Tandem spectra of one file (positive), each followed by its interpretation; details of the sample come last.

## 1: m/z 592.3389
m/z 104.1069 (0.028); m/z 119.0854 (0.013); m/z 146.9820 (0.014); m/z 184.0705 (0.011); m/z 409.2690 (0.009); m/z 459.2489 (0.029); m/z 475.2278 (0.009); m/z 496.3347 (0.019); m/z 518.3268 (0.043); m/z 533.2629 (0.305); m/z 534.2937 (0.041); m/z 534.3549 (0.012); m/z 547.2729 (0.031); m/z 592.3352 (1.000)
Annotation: Precursor loses C3H9N to 533.2629. Assigned ions: 533.2629 C27H43NaO7P+, 518.3268 C26H49NO7P+. Likely formula C30H52NO7P ([M+Na]+, ion C30H52NNaO7P+). Class: Glycerophospholipids. tR 1.5 min.

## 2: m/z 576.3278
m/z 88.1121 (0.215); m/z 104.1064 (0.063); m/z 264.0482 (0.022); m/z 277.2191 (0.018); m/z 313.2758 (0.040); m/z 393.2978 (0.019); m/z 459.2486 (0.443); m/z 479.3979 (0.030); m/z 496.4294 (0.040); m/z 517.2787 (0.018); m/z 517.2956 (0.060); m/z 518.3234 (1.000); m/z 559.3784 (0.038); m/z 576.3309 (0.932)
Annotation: By mass alone: 104.1064 C5H14NO+, 88.1121 C5H14N+. Tentative formulas, best first: C26H52NNaO9P+ 0.22. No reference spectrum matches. tR 1.5 min.

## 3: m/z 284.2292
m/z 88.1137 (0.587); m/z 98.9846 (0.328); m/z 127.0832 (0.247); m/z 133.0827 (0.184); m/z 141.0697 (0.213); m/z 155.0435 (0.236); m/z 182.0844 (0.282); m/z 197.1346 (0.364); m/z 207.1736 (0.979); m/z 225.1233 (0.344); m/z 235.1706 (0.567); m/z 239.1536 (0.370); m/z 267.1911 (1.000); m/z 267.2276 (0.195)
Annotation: No formula scored well. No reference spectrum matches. tR 1.1 min.

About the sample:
Sample origin: Rattus norvegicus
Study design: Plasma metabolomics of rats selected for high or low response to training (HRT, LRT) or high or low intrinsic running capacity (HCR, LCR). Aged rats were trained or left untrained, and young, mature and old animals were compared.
Sample metadata: material: plasma; method: RP LC-QTOF
Data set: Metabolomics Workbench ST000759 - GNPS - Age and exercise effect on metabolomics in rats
